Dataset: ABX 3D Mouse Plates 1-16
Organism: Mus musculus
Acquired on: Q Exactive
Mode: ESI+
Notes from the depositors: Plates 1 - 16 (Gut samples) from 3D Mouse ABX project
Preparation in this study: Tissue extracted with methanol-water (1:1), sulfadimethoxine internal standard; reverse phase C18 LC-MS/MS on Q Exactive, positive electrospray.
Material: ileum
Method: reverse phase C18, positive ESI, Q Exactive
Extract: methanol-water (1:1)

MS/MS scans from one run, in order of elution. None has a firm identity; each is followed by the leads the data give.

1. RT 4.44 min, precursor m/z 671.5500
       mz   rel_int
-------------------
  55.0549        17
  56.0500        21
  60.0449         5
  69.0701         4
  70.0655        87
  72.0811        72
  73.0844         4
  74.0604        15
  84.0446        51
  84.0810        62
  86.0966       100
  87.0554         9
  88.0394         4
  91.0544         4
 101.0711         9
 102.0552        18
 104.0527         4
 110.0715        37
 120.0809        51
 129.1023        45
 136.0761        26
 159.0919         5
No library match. Formula candidates: C45H71N2O2+, score 0.11. Small ions: 159.0919 C10H11N2+, 136.0761 C8H10NO+, 129.1023 C6H13N2O+, 120.0809 C8H10N+, 110.0715 C5H8N3+, 102.0552 C4H8NO2+, 101.0711 C4H9N2O+, 87.0554 C3H7N2O+, 86.0966 C5H12N+, 84.0810 C5H10N+, 84.0446 C4H6NO+, 74.0604 C3H8NO+, 72.0811 C4H10N+, 70.0655 C4H8N+, 60.0449 C2H6NO+, 56.0500 C3H6N+, 55.0549 C4H7+. Often a marker: 136.0761 (tyrosine immonium), 120.0809 (phenylalanine immonium), 110.0715 (histidine immonium); isomers are possible.

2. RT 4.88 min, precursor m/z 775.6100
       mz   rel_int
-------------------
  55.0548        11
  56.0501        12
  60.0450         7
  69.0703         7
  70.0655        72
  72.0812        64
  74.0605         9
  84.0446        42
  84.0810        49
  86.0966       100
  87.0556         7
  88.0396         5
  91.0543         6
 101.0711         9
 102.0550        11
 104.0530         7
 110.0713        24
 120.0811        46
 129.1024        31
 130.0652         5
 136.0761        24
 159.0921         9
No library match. No confident formula. Small ions: 159.0921 C10H11N2+, 136.0761 C8H10NO+, 130.0652 C9H8N+, 129.1024 C6H13N2O+, 120.0811 C8H10N+, 110.0713 C5H8N3+, 102.0550 C4H8NO2+, 101.0711 C4H9N2O+, 91.0543 C7H7+, 88.0396 C3H6NO2+, 87.0556 C3H7N2O+, 86.0966 C5H12N+, 84.0810 C5H10N+, 84.0446 C4H6NO+, 74.0605 C3H8NO+, 72.0812 C4H10N+, 70.0655 C4H8N+, 69.0703 C5H9+, 60.0450 C2H6NO+, 56.0501 C3H6N+, 55.0548 C4H7+. Often a marker: 136.0761 (tyrosine immonium), 120.0811 (phenylalanine immonium), 110.0713 (histidine immonium); isomers are possible.

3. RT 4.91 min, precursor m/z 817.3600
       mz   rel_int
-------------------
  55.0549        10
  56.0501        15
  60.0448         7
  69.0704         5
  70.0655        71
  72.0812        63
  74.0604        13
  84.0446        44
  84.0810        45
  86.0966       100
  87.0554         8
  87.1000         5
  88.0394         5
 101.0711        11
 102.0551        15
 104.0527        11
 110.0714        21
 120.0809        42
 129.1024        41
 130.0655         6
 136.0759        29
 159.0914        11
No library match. No confident formula. Small ions: 159.0914 C10H11N2+, 136.0759 C8H10NO+, 130.0655 C9H8N+, 129.1024 C6H13N2O+, 120.0809 C8H10N+, 110.0714 C5H8N3+, 102.0551 C4H8NO2+, 101.0711 C4H9N2O+, 88.0394 C3H6NO2+, 87.0554 C3H7N2O+, 86.0966 C5H12N+, 84.0810 C5H10N+, 84.0446 C4H6NO+, 74.0604 C3H8NO+, 72.0812 C4H10N+, 70.0655 C4H8N+, 69.0704 C5H9+, 60.0448 C2H6NO+, 56.0501 C3H6N+, 55.0549 C4H7+. Often a marker: 136.0759 (tyrosine immonium), 120.0809 (phenylalanine immonium), 110.0714 (histidine immonium); isomers are possible.

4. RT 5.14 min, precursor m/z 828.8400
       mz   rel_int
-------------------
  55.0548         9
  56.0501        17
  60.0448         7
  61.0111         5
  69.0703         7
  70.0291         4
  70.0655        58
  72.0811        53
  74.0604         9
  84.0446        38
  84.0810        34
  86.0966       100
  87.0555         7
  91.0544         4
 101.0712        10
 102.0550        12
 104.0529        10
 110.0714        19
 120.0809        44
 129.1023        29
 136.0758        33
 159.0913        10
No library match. No confident formula. Small ions: 159.0913 C10H11N2+, 136.0758 C8H10NO+, 129.1023 C6H13N2O+, 120.0809 C8H10N+, 110.0714 C5H8N3+, 102.0550 C4H8NO2+, 101.0712 C4H9N2O+, 87.0555 C3H7N2O+, 86.0966 C5H12N+, 84.0810 C5H10N+, 84.0446 C4H6NO+, 74.0604 C3H8NO+, 72.0811 C4H10N+, 70.0655 C4H8N+, 69.0703 C5H9+, 60.0448 C2H6NO+, 56.0501 C3H6N+, 55.0548 C4H7+. Often a marker: 136.0758 (tyrosine immonium), 120.0809 (phenylalanine immonium), 110.0714 (histidine immonium); isomers are possible.

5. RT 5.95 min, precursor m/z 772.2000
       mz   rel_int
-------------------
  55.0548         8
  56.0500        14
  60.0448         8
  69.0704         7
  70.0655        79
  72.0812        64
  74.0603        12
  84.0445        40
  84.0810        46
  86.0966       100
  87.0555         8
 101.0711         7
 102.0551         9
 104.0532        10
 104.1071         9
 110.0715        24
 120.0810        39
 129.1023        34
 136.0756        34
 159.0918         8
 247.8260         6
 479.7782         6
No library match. No confident formula. Small ions: 159.0918 C10H11N2+, 136.0756 C8H10NO+, 129.1023 C6H13N2O+, 120.0810 C8H10N+, 110.0715 C5H8N3+, 104.1071 C5H14NO+, 102.0551 C4H8NO2+, 101.0711 C4H9N2O+, 87.0555 C3H7N2O+, 86.0966 C5H12N+, 84.0810 C5H10N+, 84.0445 C4H6NO+, 74.0603 C3H8NO+, 72.0812 C4H10N+, 70.0655 C4H8N+, 69.0704 C5H9+, 60.0448 C2H6NO+, 56.0500 C3H6N+, 55.0548 C4H7+. Often a marker: 136.0756 (tyrosine immonium), 120.0810 (phenylalanine immonium), 110.0715 (histidine immonium); isomers are possible.

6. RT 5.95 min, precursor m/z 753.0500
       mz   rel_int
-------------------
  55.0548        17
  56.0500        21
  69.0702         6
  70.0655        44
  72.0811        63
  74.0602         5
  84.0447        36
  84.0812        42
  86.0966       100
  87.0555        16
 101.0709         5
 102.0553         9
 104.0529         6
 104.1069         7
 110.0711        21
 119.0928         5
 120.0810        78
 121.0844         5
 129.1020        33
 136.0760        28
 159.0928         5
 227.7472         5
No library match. No confident formula. Small ions: 136.0760 C8H10NO+, 120.0810 C8H10N+, 110.0711 C5H8N3+, 104.1069 C5H14NO+, 102.0553 C4H8NO2+, 101.0709 C4H9N2O+, 87.0555 C3H7N2O+, 86.0966 C5H12N+, 84.0812 C5H10N+, 84.0447 C4H6NO+, 74.0602 C3H8NO+, 72.0811 C4H10N+, 70.0655 C4H8N+, 69.0702 C5H9+, 56.0500 C3H6N+, 55.0548 C4H7+. Often a marker: 136.0760 (tyrosine immonium), 120.0810 (phenylalanine immonium), 110.0711 (histidine immonium); isomers are possible.

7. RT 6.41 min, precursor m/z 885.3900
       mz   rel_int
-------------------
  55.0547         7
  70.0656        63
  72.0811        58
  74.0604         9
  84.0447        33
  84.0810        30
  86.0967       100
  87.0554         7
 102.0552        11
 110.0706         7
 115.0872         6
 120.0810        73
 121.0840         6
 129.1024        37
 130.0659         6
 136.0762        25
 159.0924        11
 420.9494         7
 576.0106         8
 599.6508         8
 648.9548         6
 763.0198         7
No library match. No confident formula. Small ions: 159.0924 C10H11N2+, 136.0762 C8H10NO+, 130.0659 C9H8N+, 129.1024 C6H13N2O+, 120.0810 C8H10N+, 115.0872 C5H11N2O+, 102.0552 C4H8NO2+, 87.0554 C3H7N2O+, 86.0967 C5H12N+, 84.0810 C5H10N+, 84.0447 C4H6NO+, 74.0604 C3H8NO+, 72.0811 C4H10N+, 70.0656 C4H8N+, 55.0547 C4H7+. Often a marker: 136.0762 (tyrosine immonium), 120.0810 (phenylalanine immonium), 86.0967 (leucine or isoleucine immonium); isomers are possible.

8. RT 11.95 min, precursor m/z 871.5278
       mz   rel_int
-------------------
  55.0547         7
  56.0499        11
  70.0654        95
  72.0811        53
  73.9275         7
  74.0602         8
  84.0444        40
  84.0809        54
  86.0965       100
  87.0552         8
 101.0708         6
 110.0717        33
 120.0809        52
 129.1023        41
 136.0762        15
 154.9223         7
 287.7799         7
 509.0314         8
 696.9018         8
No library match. No confident formula. Small ions: 136.0762 C8H10NO+, 129.1023 C6H13N2O+, 120.0809 C8H10N+, 110.0717 C5H8N3+, 101.0708 C4H9N2O+, 87.0552 C3H7N2O+, 86.0965 C5H12N+, 84.0809 C5H10N+, 84.0444 C4H6NO+, 74.0602 C3H8NO+, 72.0811 C4H10N+, 70.0654 C4H8N+, 56.0499 C3H6N+, 55.0547 C4H7+. Often a marker: 136.0762 (tyrosine immonium), 120.0809 (phenylalanine immonium), 110.0717 (histidine immonium); isomers are possible.
